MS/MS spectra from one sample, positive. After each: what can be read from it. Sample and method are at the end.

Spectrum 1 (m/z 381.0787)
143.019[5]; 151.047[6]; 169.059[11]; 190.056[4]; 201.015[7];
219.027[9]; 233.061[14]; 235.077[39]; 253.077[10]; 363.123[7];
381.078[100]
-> Losses from the precursor: C6H10O5 to 219.027, C6H12O6 to 201.015. No confident formula. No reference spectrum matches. RT 0.2 min.

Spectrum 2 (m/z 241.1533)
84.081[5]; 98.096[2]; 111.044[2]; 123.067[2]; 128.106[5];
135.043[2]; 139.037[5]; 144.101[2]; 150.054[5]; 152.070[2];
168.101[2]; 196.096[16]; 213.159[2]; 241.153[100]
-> Best ion formula, uncertain: C12H21N2O3+. RT 0.3 min.
Fragment ions: 84.081 C5H10N+ | 98.096 C6H12N+ | 111.044 C6H7O2+ | 123.067 C7H9NO+• | 128.106 C7H14NO+ | 139.037 C7H7O3+ | 144.101 C7H14NO2+ | 152.070 C8H10NO2+ | 168.101 C9H14NO2+ | 196.096 C10H14NO3+ | 213.159 C11H21N2O2+ | 241.153 precursor

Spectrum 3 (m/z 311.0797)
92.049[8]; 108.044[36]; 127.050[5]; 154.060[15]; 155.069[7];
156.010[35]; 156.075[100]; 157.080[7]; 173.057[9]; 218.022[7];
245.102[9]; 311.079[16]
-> [M+H]+ of C12H14N4O4S, probably Sulfadimethoxine, COc1cc(NS(=O)(=O)c2ccc(N)cc2)nc(OC)n1. Class: Benzene and substituted derivatives. RT 4.3 min.
Ranked candidates for C12H14N4O4S [M+H]+: Sulfadimethoxine, COc1cc(NS(=O)(=O)c2ccc(N)cc2)nc(OC)n1: 79% | sulphamoprine, COc1cc(OC)nc(NS(=O)(=O)c2ccc(N)cc2)n1: 9% | Sulfadoxine, COc1ncnc(NS(=O)(=O)c2ccc(N)cc2)c1OC: 5% | something else: 7%
Fragment ions: 92.049 C6H6N+ (piece *c1ccc(N)cc1) | 108.044 C6H6NO+ | 127.050 C5H7N2O2+ | 154.060 C6H8N3O2+ (piece *Nc1cc(OC)nc(OC)n1) | 155.069 C8H11O3+ | 156.010 C6H6NO2S+ (piece *S(=O)(=O)c1ccc(N)cc1) | 156.075 C6H10N3O2+ (piece *Nc1cc(OC)nc(OC)n1) | 218.022 C6H8N3O4S+ (piece *S(=O)(=O)Nc1cc(OC)nc(OC)n1) | 245.102 C12H13N4O2+ | 311.079 precursor

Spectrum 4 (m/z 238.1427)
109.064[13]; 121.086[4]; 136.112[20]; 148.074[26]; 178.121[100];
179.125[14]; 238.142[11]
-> Likely formula C13H19NO3 ([M+H]+, ion C13H20NO3+). RT 5.4 min.
Fragment ions: 109.064 C7H9O+ | 136.112 C9H14N+ | 148.074 C9H10NO+ | 178.121 C11H16NO+ | 238.142 precursor

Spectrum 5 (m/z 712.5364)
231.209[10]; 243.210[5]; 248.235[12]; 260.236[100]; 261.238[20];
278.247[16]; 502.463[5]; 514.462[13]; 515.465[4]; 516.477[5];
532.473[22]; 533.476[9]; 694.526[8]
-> Tentatively the lipid HexCer 34:3;O3 (C40H73NO9, [M+H]+). RT 9.6 min.
Fragment ions: 231.209 C17H27+ | 243.210 C18H27+ | 248.235 C17H30N+ | 260.236 C18H30N+ | 278.247 C18H32NO+ | 514.462 C34H60NO2+ | 516.477 C34H62NO2+ | 532.473 C34H62NO3+ | 694.526 C40H72NO8+

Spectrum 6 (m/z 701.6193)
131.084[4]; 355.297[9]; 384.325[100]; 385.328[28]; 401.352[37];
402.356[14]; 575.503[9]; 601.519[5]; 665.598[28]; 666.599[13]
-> Best ion formula, uncertain: C44H81N2O4+. Class: Fatty Acyls. RT 9.6 min.
Ranked candidates for C44H80N2O4 [M+H]+: CCCCCCC(O)CCCCCCCCCCC(=O)NCc1cccc(CNC(=O)CCCCCCCCCCC(O)CCCCCC)c1: 28% | CCCCCCC(O)CCCCCCCCCCC(=O)NCc1ccc(CNC(=O)CCCCCCCCCCC(O)CCCCCC)cc1: 17% | CCCCCCCC(O)CCCCCCCCCC(=O)NCc1cccc(CNC(=O)CCCCCCCCCC(O)CCCCCCC)c1: 3% | something else: 52%
Fragment ions: 131.084 C10H11+ | 355.297 C25H39O+ | 384.325 C26H42NO+ | 401.352 C26H45N2O+ | 575.503 C37H67O4+ | 665.598 C44H77N2O2+

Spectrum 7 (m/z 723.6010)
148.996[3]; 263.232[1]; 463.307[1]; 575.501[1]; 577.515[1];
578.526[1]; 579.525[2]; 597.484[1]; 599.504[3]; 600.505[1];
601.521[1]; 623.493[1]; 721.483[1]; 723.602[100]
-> Best ion formula, uncertain: C44H80N2NaO4+. Another ion of the same compound would help confirm this. RT 9.6 min.
Fragment ions: 148.996 C4H2N2NaO3+ | 599.504 C39H67O4+ | 601.521 C36H70N2NaO3+ | 623.493 C39H68NaO4+ | 723.602 precursor

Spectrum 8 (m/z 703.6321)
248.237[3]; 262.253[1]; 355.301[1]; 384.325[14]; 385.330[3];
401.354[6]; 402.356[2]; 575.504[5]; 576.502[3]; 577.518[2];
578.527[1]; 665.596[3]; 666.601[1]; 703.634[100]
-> Tentatively CCCCCCCCC=CCCCCCCCC(=O)OCC(CN1CCN(C)CC1)OC(=O)CCCCCCCC=CCCCCCCCC or a related isomer (C44H82N2O4, [M+H]+). A better scan would help confirm this. RT 9.6 min.
Ranked candidates for C44H82N2O4 [M+H]+: CCCCCCCCC=CCCCCCCCC(=O)OCC(CN1CCN(C)CC1)OC(=O)CCCCCCCC=CCCCCCCCC: 66% | something else: 34%
Fragment ions: 248.237 C17H30N+ | 262.253 C18H32N+ | 384.325 C26H42NO+ | 575.504 C37H67O4+ | 577.518 C37H69O4+ | 703.634 precursor

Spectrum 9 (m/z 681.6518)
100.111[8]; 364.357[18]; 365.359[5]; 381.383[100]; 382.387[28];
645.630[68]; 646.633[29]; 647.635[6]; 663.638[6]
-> Tentatively CCCCCCC(O)CCCCCCCCCCC(=O)NCCCCCCNC(=O)CCCCCCCCCCC(O)CCCCCC or a related isomer (C42H84N2O4, [M+H]+). Class: Fatty Acyls. RT 9.6 min.
Ranked candidates for C42H84N2O4 [M+H]+: CCCCCCC(O)CCCCCCCCCCC(=O)NCCCCCCNC(=O)CCCCCCCCCCC(O)CCCCCC: 51% | CCCCCCCCC(O)CCCCCCCCC(=O)NCCCCCCNC(=O)CCCCCCCCC(O)CCCCCCCC: 4% | something else: 45%
Fragment ions: 100.111 C6H14N+ | 364.357 C24H46NO+ | 381.383 C24H49N2O+ | 645.630 C42H81N2O2+ | 663.638 C42H83N2O3+

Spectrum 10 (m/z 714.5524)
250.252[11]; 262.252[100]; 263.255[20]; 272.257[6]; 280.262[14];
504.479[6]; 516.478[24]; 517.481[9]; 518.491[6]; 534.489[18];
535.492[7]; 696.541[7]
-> Tentatively the lipid HexCer 34:2;O3 (C40H75NO9, [M+H]+). RT 9.9 min.
Fragment ions: 250.252 C17H32N+ | 262.252 C18H32N+ | 272.257 C16H34NO2+ | 280.262 C18H34NO+ | 516.478 C34H62NO2+ | 518.491 C34H64NO2+ | 534.489 C34H64NO3+ | 696.541 C40H74NO8+

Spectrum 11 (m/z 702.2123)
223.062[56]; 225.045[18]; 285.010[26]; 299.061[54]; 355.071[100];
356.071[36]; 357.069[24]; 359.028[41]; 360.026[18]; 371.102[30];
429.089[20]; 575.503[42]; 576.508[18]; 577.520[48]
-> Likely siloxane background ion. RT 10.0 min.

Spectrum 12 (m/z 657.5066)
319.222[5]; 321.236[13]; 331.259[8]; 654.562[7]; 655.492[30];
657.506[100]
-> Best ion formula, uncertain: C39H70NaO6+. RT 10.7 min.

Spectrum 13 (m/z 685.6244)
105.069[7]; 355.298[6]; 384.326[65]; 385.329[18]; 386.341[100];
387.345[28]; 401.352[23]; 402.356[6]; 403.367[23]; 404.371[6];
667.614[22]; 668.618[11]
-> Best ion formula, uncertain: C44H81N2O3+. RT 11.1 min.
Ranked candidates for C44H80N2O3 [M+H]+: CCCCCCCCCCCCCCCCCC(=O)NCc1cccc(CNC(=O)CCCCCCCCCCC(O)CCCCCC)c1: 26% | something else: 74%
Fragment ions: 105.069 C8H9+ | 355.298 C25H39O+ | 384.326 C26H42NO+ | 386.341 C26H44NO+ | 401.352 C26H45N2O+ | 403.367 C26H47N2O+ | 667.614 C44H79N2O2+ | 668.618 C44H80N2O2+•

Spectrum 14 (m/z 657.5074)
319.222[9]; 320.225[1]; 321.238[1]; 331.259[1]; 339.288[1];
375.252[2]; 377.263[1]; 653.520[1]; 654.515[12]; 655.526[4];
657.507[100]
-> Best ion formula, uncertain: C39H70NaO6+. RT 11.1 min.

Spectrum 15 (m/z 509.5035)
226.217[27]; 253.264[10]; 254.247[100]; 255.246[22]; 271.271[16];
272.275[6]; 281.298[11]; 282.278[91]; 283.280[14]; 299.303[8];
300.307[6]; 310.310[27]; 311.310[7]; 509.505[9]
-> Tentatively N-[2-(tetradecanoylamino)ethyl]hexadecanamide, CCCCCCCCCCCCCCCC(=O)NCCNC(=O)CCCCCCCCCCCCC or a related isomer (C32H64N2O2, [M+H]+). Class: Fatty Acyls. RT 11.2 min.
Ranked candidates for C32H64N2O2 [M+H]+: N-[2-(tetradecanoylamino)ethyl]hexadecanamide, CCCCCCCCCCCCCCCC(=O)NCCNC(=O)CCCCCCCCCCCCC: 50% | something else: 50%
Fragment ions: 226.217 C14H28NO+ | 253.264 C16H33N2+ | 254.247 C16H32NO+ | 271.271 C16H35N2O+ | 282.278 C18H36NO+ | 299.303 C18H39N2O+ | 310.310 C20H40NO+ | 509.505 precursor

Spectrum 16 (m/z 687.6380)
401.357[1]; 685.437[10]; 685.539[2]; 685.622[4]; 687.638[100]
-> Ion formula C42H84N2NaO3+; adduct and structure open. Another ion of the same compound would help confirm this. RT 11.3 min.

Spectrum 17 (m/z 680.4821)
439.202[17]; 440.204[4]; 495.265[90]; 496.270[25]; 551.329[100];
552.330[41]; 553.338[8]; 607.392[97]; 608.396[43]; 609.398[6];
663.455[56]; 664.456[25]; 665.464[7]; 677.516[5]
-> [M+NH4]+ of C42H63O4P, probably Tris(2,4-di-tert-butylphenyl)phosphate, CC(C)(C)c1ccc(OP(=O)(Oc2ccc(C(C)(C)C)cc2C(C)(C)C)Oc2ccc(C(C)(C)C)cc2C(C)(C)C)c(C(C)(C)C)c1. Class: Organic phosphoric acids and derivatives. RT 11.8 min.
Ranked candidates for C42H63O4P [M+NH4]+: Tris(2,4-di-tert-butylphenyl)phosphate, CC(C)(C)c1ccc(OP(=O)(Oc2ccc(C(C)(C)C)cc2C(C)(C)C)Oc2ccc(C(C)(C)C)cc2C(C)(C)C)c(C(C)(C)C)c1: 80% | something else: 20%
Fragment ions: 439.202 C26H32O4P+ | 495.265 C30H40O4P+ | 551.329 C34H48O4P+ | 553.338 C34H50O4P+ | 607.392 C38H56O4P+

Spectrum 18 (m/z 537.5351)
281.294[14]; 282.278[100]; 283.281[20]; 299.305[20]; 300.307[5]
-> Tentatively N-[2-(hexadecanoylamino)ethyl]hexadecanamide, CCCCCCCCCCCCCCCC(=O)NCCNC(=O)CCCCCCCCCCCCCCC or a related isomer (C34H68N2O2, [M+H]+). Class: Fatty Acyls. RT 12.0 min.
Ranked candidates for C34H68N2O2 [M+H]+: N-[2-(hexadecanoylamino)ethyl]hexadecanamide, CCCCCCCCCCCCCCCC(=O)NCCNC(=O)CCCCCCCCCCCCCCC: 68% | something else: 32%
Fragment ions: 281.294 C18H37N2+ | 282.278 C18H36NO+ | 299.305 C18H39N2O+

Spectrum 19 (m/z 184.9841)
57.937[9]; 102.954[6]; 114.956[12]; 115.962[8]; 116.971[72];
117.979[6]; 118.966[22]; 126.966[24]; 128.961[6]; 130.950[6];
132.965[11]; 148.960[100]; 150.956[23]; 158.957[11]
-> Likely inorganic or metal-containing ion. RT 13.2 min.

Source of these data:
Source given for the study: food metagenome
Acquired on: maXis
Preparation in this study: Standard ethanol extraction of food; C18 reversed-phase UHPLC, Bruker maXis Impact QTOF, positive polarity LC-MS/MS.
Study design: Untargeted LC-MS/MS profiling of many fruit, vegetable and mixed food items from the Global FoodOmics project, each extracted with ethanol. The design is a catalogue of different foods, with blanks and standard mixes.
Extract: ethanol
Method: C18 UHPLC, positive mode, maXis Impact
Material: Avocado_raw
Project: GFOP - Food - plate26 fruit/veg mixed
